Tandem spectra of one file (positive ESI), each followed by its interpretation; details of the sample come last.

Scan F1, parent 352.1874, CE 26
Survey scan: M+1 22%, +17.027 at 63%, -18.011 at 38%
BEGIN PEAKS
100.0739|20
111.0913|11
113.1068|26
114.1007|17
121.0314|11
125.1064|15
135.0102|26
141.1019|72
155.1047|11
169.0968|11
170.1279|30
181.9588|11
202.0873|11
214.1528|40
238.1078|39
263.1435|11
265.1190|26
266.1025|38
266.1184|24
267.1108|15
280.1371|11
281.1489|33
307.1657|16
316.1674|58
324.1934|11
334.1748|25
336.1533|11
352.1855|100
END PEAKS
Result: Precursor loses CH3NO to 307.1657. Low-mass fragments fit 125.1064 C7H13N2+. It comes off at 14.3 min.

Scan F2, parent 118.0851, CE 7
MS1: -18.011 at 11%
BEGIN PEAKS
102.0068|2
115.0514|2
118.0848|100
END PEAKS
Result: Composition C5H12NO2+; not identified further. A better scan would help confirm this. It comes off at 14.1 min.

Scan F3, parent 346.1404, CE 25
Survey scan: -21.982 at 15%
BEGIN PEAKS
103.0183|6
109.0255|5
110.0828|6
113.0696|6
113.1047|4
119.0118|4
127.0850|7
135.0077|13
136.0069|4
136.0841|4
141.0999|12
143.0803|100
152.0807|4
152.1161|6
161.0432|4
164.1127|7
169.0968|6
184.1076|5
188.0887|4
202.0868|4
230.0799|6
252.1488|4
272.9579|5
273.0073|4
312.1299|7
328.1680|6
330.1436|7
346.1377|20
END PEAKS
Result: Low-mass fragments fit 143.0803 C6H11N2O2+, 127.0850 C6H11N2O+, 113.0696 C5H9N2O+. It comes off at 14.3 min.

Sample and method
Organism or sample type: Homo sapiens
Instrument: Agilent 6550 QTOF
Sample: method: HILIC positive mode; clinical group: unexplained infertility; material: follicular fluid; fertility status: UI; sample source: Follicular fluid
Project: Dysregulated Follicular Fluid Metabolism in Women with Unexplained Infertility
